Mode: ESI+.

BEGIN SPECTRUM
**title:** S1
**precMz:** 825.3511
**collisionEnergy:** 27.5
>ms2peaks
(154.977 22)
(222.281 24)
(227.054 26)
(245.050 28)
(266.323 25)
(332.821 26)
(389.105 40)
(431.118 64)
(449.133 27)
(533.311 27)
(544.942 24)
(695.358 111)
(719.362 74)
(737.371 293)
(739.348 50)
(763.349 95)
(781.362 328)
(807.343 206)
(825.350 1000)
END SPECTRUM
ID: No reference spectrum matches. Formula: undetermined. Neutral losses: H2O to 807.343, CO2 to 781.362.

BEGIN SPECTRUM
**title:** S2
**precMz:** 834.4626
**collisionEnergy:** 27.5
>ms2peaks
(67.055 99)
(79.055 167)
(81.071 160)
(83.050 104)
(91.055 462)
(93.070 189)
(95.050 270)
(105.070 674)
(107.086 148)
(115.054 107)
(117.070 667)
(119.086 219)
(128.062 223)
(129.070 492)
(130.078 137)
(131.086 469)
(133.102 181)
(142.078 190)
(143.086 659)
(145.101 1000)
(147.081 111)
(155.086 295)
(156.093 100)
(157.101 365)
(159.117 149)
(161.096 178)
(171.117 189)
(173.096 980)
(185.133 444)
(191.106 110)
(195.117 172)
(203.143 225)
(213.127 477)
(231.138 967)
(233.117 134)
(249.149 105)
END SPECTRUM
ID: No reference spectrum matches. Formula: undetermined. Low-mass fragments fit 171.117 C13H15+, 159.117 C12H15+, 157.101 C12H13+, 155.086 C12H11+, 145.101 C11H13+, 143.086 C11H11+, 133.102 C10H13+, 131.086 C10H11+, 129.070 C10H9+, 119.086 C9H11+, 117.070 C9H9+, 115.054 C9H7+, 107.086 C8H11+, 105.070 C8H9+, 95.050 C6H7O+, 93.070 C7H9+, 91.055 C7H7+, 83.050 C5H7O+, 81.071 C6H9+, 79.055 C6H7+.

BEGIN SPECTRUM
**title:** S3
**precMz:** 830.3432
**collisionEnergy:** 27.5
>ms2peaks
(69.034 396) (C4H5O+)
(81.034 373) (C5H5O+)
(85.029 730) (C4H5O2+)
(87.008 332) (C3H3O3+)
(95.086 103) (C7H11+)
(97.029 341) (C5H5O2+)
(99.045 123) (C5H7O2+)
(105.019 281) (C3H5O4+)
(109.029 491) (C6H5O2+)
(123.044 100) (C7H7O2+)
(127.039 728) (C6H7O3+)
(137.060 99) (C8H9O2+)
(145.050 145) (C6H9O4+)
(145.065 101) (C10H9O+)
(149.060 155) (C9H9O2+)
(163.075 268) (C10H11O2+)
(169.049 121) (C8H9O4+)
(187.075 182) (C12H11O2+)
(189.039 139) (C7H9O6+)
(189.091 121) (C12H13O2+)
(191.106 247) (C12H15O2+)
(201.091 132) (C13H13O2+)
(205.122 202) (C13H17O2+)
(213.040 132) (C9H9O6+)
(215.107 175) (C14H15O2+)
(229.122 223) (C15H17O2+)
(231.050 224) (C9H11O7+)
(239.143 133) (C17H19O+)
(241.122 108) (C16H17O2+)
(243.138 154) (C16H19O2+)
(257.153 760) (C17H21O2+)
(273.060 441) (C11H13O8+)
(275.164 434) (C17H23O3+)
(281.190 151) (C20H25O+)
(299.200 1000) (C20H27O2+)
(317.211 544) (C20H29O3+)
END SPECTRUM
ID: Best ion formula, uncertain: C38H56NO19+. Estimated probability 0.82.

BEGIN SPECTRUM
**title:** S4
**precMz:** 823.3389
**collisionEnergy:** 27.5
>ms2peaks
(108.081 271) (C7H10N+)
(110.097 257) (C7H12N+)
(120.081 252) (C8H10N+)
(136.076 299) (C8H10NO+)
(138.091 476) (C8H12NO+)
(166.086 874) (C9H12NO2+)
(172.039 257) (C10H6NO2+)
(249.102 364) (C16H13N2O+)
(250.110 318) (C16H14N2O+•)
(251.118 497) (C16H15N2O+)
(263.118 673) (C17H15N2O+)
(265.133 336) (C17H17N2O+)
(279.112 562) (C17H15N2O2+)
(291.112 329) (C18H15N2O2+)
(295.108 379) (C17H15N2O3+)
(297.123 391)
(309.123 726) (C18H17N2O3+)
(310.130 252)
(311.138 378)
(337.118 560) (C19H17N2O4+)
(355.129 253) (C19H19N2O5+)
(357.145 375) (C19H21N2O5+)
(367.129 252) (C20H19N2O5+)
(369.144 254)
(432.192 469) (C25H26N3O4+)
(462.201 263) (C26H28N3O5+)
(463.209 440) (C23H31N2O8+)
(464.217 435) (C23H32N2O8+•)
(506.192 421) (C27H28N3O7+)
(520.207 576) (C25H32N2O10+•)
(522.223 1000) (C28H32N3O7+)
(538.218 398) (C28H32N3O8+)
(585.269 666) (C32H41O10+)
(625.262 553) (C29H41N2O13+)
(656.280 375) (C30H44N2O14+•)
(700.268 460)
END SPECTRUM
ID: Best ion formula, uncertain: C41H51N4O14+. Class: Tetrapyrroles and derivatives. Estimated probability 0.63.

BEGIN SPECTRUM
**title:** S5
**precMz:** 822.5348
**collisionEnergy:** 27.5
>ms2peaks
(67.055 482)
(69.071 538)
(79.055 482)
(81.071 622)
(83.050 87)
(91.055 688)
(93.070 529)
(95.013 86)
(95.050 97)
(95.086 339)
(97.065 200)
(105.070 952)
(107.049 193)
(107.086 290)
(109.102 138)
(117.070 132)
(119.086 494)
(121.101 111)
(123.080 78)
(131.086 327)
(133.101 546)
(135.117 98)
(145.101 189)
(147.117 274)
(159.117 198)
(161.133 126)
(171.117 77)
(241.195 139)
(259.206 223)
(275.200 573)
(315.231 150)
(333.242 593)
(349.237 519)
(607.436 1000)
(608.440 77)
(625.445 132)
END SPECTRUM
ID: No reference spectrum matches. Formula: undetermined. Low-mass fragments fit 171.117 C13H15+, 161.133 C12H17+, 159.117 C12H15+, 147.117 C11H15+, 145.101 C11H13+, 135.117 C10H15+, 133.101 C10H13+, 131.086 C10H11+, 123.080 C8H11O+, 121.101 C9H13+, 119.086 C9H11+, 117.070 C9H9+, 109.102 C8H13+, 107.086 C8H11+, 107.049 C7H7O+, 105.070 C8H9+, 97.065 C6H9O+, 95.086 C7H11+, 95.050 C6H7O+, 95.013 C5H3O2+, 93.070 C7H9+, 91.055 C7H7+, 83.050 C5H7O+, 79.055 C6H7+.

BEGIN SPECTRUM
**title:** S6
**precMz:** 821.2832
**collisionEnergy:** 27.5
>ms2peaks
(79.055 7) (C6H7+)
(85.029 10) (C4H5O2+)
(91.055 6) (C7H7+)
(135.043 6) (C8H7O2+)
(138.091 9)
(151.076 12) (C9H11O2+)
(163.039 8) (C9H7O3+)
(166.086 8)
(191.069 12)
(193.048 12) (C8H10NaO4+)
(195.063 6) (C8H12NaO4+)
(204.068 7)
(211.059 12) (C8H12NaO5+)
(243.048 8) (C8H12NaO7+)
(243.111 7)
(305.101 7) (C14H18NaO6+)
(339.098 16)
(359.112 8) (C19H19O7+)
(371.126 11) (C22H20NaO4+)
(377.120 12) (C17H22NaO8+)
(393.117 12)
(395.133 21) (C17H24NaO9+)
(473.129 17)
(487.164 8) (C16H32NaO15+)
(505.167 7) (C23H30NaO11+)
(547.183 11) (C27H31O12+)
(565.186 11)
(581.183 9)
(591.206 25)
(595.202 13)
(609.180 19) (C26H34NaO15+)
(623.195 42) (C27H36NaO15+)
(624.203 13) (C27H37NaO15+•)
(625.211 17) (C27H38NaO15+)
(637.209 8) (C28H38NaO15+)
(821.283 1000) (precursor)
END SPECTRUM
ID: Best ion formula, uncertain: C37H50NaO19+. Estimated probability 0.63.

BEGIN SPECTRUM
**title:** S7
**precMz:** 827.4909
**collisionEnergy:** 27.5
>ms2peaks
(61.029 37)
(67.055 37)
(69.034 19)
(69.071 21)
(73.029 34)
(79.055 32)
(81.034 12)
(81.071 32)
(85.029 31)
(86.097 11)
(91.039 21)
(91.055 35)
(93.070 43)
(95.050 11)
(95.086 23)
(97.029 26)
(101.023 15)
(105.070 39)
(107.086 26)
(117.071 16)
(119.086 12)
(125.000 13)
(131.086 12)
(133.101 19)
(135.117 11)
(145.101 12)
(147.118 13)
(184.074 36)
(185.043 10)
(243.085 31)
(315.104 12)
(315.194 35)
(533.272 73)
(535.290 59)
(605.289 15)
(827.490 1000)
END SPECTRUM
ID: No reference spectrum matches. Formula: undetermined. Low-mass fragments fit 145.101 C11H13+, 135.117 C10H15+, 133.101 C10H13+, 131.086 C10H11+, 119.086 C9H11+, 107.086 C8H11+, 105.070 C8H9+, 101.023 C4H5O3+, 97.029 C5H5O2+, 95.086 C7H11+, 95.050 C6H7O+, 93.070 C7H9+, 91.055 C7H7+, 91.039 C3H7O3+, 86.097 C5H12N+, 73.029 C3H5O2+.

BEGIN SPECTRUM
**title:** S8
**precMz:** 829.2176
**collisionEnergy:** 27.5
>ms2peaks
(137.023 21)
(287.055 1000) (C15H11O6+)
(288.058 34)
(491.118 31)
(625.154 55) (C31H29O14+)
END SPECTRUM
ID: Best ion formula, uncertain: C39H41O20+. Estimated probability 0.73.
Ranked candidates for C39H41O20 [M]+: 16% O=C(O)CC(=O)OCC1OC(Oc2cc(O)cc3[o+]c(-c4ccc(O)c(O)c4)c(OC4OC(COCC=Cc5ccc(O)cc5)C(O)C(O)C4O)cc23)C(O)C(O)C1O | 84% none of these

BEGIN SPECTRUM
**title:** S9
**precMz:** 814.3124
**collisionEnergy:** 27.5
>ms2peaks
(57.034 56) (C3H5O+)
(69.034 307) (C4H5O+)
(81.034 327) (C5H5O+)
(83.050 75) (C5H7O+)
(85.029 636) (C4H5O2+)
(87.008 290) (C3H3O3+)
(97.029 316) (C5H5O2+)
(99.044 125) (C5H7O2+)
(105.019 234) (C3H5O4+)
(109.029 449) (C6H5O2+)
(111.045 51) (C6H7O2+)
(123.044 65) (C7H7O2+)
(127.039 709) (C6H7O3+)
(145.050 119) (C6H9O4+)
(151.039 68) (C8H7O3+)
(159.029 75) (C6H7O5+)
(169.050 92) (C8H9O4+)
(187.060 69) (C8H11O5+)
(189.039 104) (C7H9O6+)
(195.080 85) (C14H11O+)
(213.040 105) (C9H9O6+)
(213.091 551) (C14H13O2+)
(223.111 56)
(231.050 166) (C9H11O7+)
(255.138 147) (C17H19O2+)
(265.159 154) (C19H21O+)
(273.060 329) (C11H13O8+)
(283.169 1000) (C19H23O2+)
(301.180 991) (C19H25O3+)
(307.169 53) (C21H23O2+)
(325.180 102) (C21H25O3+)
(339.071 61) (C15H15O9+)
(343.189 65)
(461.093 75) (C18H21O14+)
(495.202 56) (C28H31O8+)
(513.211 51)
END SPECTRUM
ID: Best ion formula, uncertain: C37H52NO19+. Estimated probability 0.83.

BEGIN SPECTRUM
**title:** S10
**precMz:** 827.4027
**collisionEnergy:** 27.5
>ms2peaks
(61.029 73) (C2H5O2+)
(67.055 50) (C5H7+)
(69.034 36) (C4H5O+)
(69.071 15) (C5H9+)
(69.085 17)
(69.089 13)
(73.029 38) (C3H5O2+)
(79.055 35) (C6H7+)
(81.034 14) (C5H5O+)
(81.070 63) (C6H9+)
(83.086 12) (C6H11+)
(85.029 64) (C4H5O2+)
(91.039 40) (C3H7O3+)
(91.055 20) (C7H7+)
(93.070 49) (C7H9+)
(95.050 13) (C6H7O+)
(95.086 15) (C7H11+)
(97.029 63) (C5H5O2+)
(101.024 27) (C4H5O3+)
(107.086 26) (C8H11+)
(121.102 13) (C9H13+)
(127.039 26) (C6H7O3+)
(133.101 12) (C10H13+)
(149.133 43) (C11H17+)
(159.118 14) (C12H15+)
(195.138 12) (C12H19O2+)
(235.130 26) (C12H20NaO3+)
(243.085 20) (C9H16NaO6+)
(291.158 13)
(347.094 27)
(365.106 13) (C12H22NaO11+)
(405.137 62) (C15H26NaO11+)
(453.209 162) (C21H34NaO9+)
(615.262 146) (C27H44NaO14+)
(665.350 27) (C33H54NaO12+)
(827.403 1000) (precursor)
END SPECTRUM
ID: Best ion formula, uncertain: C39H64NaO17+. Estimated probability 0.61.

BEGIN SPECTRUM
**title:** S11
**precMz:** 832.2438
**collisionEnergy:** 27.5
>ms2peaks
(111.044 64) (C6H7O2+)
(129.070 87) (C10H9+)
(135.044 113) (C8H7O2+)
(139.039 114) (C7H7O3+)
(157.101 72) (C12H13+)
(163.039 233) (C9H7O3+)
(165.070 79) (C13H9+)
(167.085 84) (C13H11+)
(171.081 71) (C12H11O+)
(181.049 158) (C9H9O4+)
(184.052 81)
(185.060 75) (C12H9O2+)
(185.096 122) (C13H13O+)
(187.075 86) (C12H11O2+)
(195.080 154) (C14H11O+)
(201.091 111) (C13H13O2+)
(211.075 174) (C14H11O2+)
(213.091 309) (C14H13O2+)
(221.059 213) (C15H9O2+)
(229.086 111) (C14H13O3+)
(231.101 84) (C14H15O3+)
(239.070 115) (C15H11O3+)
(241.086 112) (C15H13O3+)
(249.055 319) (C16H9O3+)
(255.065 368) (C15H11O4+)
(257.081 171) (C15H13O4+)
(259.096 140) (C15H15O4+)
(267.065 210) (C16H11O4+)
(277.049 245) (C17H9O4+)
(295.060 383) (C17H11O5+)
(297.075 143) (C17H13O5+)
(299.091 67) (C17H15O5+)
(323.055 1000) (C18H11O6+)
(325.070 352) (C18H13O6+)
(341.065 100) (C18H13O7+)
(617.164 98)
END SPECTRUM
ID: Best ion formula, uncertain: C42H42NO17+. Estimated probability 0.73.

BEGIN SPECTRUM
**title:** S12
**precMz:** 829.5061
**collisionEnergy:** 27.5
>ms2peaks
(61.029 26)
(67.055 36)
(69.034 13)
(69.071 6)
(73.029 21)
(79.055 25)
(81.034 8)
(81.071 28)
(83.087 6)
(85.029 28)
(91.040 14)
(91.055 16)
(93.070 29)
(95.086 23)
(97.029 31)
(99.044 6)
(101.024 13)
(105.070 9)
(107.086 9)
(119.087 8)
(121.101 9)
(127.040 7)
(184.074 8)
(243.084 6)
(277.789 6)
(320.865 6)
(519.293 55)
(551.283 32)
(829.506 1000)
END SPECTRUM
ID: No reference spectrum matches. Formula: undetermined. Low-mass fragments fit 121.101 C9H13+, 107.086 C8H11+, 105.070 C8H9+, 101.024 C4H5O3+, 99.044 C5H7O2+, 97.029 C5H5O2+, 93.070 C7H9+, 91.055 C7H7+, 91.040 C3H7O3+, 85.029 C4H5O2+.

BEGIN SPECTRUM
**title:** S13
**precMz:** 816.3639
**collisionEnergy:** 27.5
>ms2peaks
(69.034 261) (C4H5O+)
(69.071 105) (C5H9+)
(81.034 227) (C5H5O+)
(85.029 472) (C4H5O2+)
(87.008 200) (C3H3O3+)
(97.029 256) (C5H5O2+)
(99.044 77) (C5H7O2+)
(105.019 222) (C3H5O4+)
(109.029 324) (C6H5O2+)
(127.039 577) (C6H7O3+)
(133.065 79) (C9H9O+)
(145.050 126) (C6H9O4+)
(145.064 86)
(147.080 156) (C10H11O+)
(149.096 123) (C10H13O+)
(159.080 167) (C11H11O+)
(161.096 62) (C11H13O+)
(169.050 69) (C8H9O4+)
(173.096 62) (C12H13O+)
(175.112 148) (C12H15O+)
(187.112 139) (C13H15O+)
(189.039 122) (C7H9O6+)
(189.127 421) (C13H17O+)
(201.127 496) (C14H17O+)
(203.144 75) (C14H19O+)
(213.040 125) (C9H9O6+)
(215.143 151) (C15H19O+)
(229.159 79) (C16H21O+)
(231.049 196) (C9H11O7+)
(243.174 88) (C17H23O+)
(249.060 65) (C9H13O8+)
(273.060 391) (C11H13O8+)
(285.221 1000) (C20H29O+)
(339.069 67)
(443.083 60) (C18H19O13+)
(461.092 80) (C18H21O14+)
END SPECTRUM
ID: Ion C38H58NO18+, likely [M+NH4]+ of C38H54O18; structure open. Estimated probability 0.90.

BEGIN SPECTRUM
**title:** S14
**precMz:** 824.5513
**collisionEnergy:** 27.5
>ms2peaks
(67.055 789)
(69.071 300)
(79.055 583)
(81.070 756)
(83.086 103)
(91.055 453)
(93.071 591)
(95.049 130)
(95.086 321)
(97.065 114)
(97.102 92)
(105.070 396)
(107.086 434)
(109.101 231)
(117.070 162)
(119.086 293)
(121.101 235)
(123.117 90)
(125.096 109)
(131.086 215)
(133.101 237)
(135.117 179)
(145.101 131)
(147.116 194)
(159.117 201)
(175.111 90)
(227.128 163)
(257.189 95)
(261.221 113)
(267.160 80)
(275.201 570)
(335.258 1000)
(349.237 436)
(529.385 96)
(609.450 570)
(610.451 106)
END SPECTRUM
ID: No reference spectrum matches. Formula: undetermined. Low-mass fragments fit 159.117 C12H15+, 145.101 C11H13+, 135.117 C10H15+, 133.101 C10H13+, 131.086 C10H11+, 125.096 C8H13O+, 123.117 C9H15+, 121.101 C9H13+, 119.086 C9H11+, 117.070 C9H9+, 109.101 C8H13+, 107.086 C8H11+, 105.070 C8H9+, 97.065 C6H9O+, 95.086 C7H11+, 95.049 C6H7O+, 93.071 C7H9+, 91.055 C7H7+, 83.086 C6H11+, 81.070 C6H9+, 79.055 C6H7+.

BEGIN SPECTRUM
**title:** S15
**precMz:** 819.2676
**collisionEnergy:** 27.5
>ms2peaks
(79.016 60) (C3H4NaO+)
(82.003 53)
(85.029 17) (C4H5O2+)
(95.011 44) (C3H4NaO2+)
(127.000 69) (C3H4NaO4+)
(127.039 26) (C6H7O3+)
(133.027 21) (C6H6NaO2+)
(141.052 120) (C5H10NaO3+)
(153.016 75) (C5H6NaO4+)
(169.011 16) (C5H6NaO5+)
(182.019 28)
(185.043 32) (C6H10NaO5+)
(199.058 26) (C7H12NaO5+)
(209.043 24) (C8H10NaO5+)
(227.053 85) (C8H12NaO6+)
(243.048 81) (C8H12NaO7+)
(253.033 40) (C9H10NaO7+)
(255.047 60)
(263.106 16)
(271.042 208) (C9H12NaO8+)
(287.039 33) (C9H12NaO9+)
(288.044 16)
(321.145 16)
(322.153 60)
(371.095 17) (C14H20NaO10+)
(389.102 44) (C23H17O6+)
(431.117 56) (C16H24NaO12+)
(447.114 25)
(475.105 39) (C17H24NaO14+)
(519.094 56)
(689.271 16)
(731.290 92)
(733.269 53) (C34H46NaO16+)
(775.278 329) (C36H48NaO17+)
(776.281 17)
(819.267 1000) (precursor)
END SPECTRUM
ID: Best ion formula, uncertain: C37H48NaO19+. Estimated probability 0.84.

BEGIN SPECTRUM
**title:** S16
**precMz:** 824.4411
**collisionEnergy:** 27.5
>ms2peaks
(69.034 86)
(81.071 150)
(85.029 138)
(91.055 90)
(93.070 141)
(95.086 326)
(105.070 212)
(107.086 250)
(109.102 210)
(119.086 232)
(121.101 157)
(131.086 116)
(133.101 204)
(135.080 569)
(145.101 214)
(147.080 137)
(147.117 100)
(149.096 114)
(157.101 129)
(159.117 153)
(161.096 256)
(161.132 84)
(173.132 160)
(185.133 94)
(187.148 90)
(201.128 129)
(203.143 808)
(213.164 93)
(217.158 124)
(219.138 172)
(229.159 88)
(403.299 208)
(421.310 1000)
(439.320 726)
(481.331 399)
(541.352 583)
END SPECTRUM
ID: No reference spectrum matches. Formula: undetermined. Low-mass fragments fit 173.132 C13H17+, 161.132 C12H17+, 159.117 C12H15+, 157.101 C12H13+, 149.096 C10H13O+, 147.117 C11H15+, 147.080 C10H11O+, 145.101 C11H13+, 135.080 C9H11O+, 133.101 C10H13+, 131.086 C10H11+, 121.101 C9H13+, 119.086 C9H11+, 109.102 C8H13+, 107.086 C8H11+, 105.070 C8H9+, 95.086 C7H11+, 93.070 C7H9+, 91.055 C7H7+, 85.029 C4H5O2+.
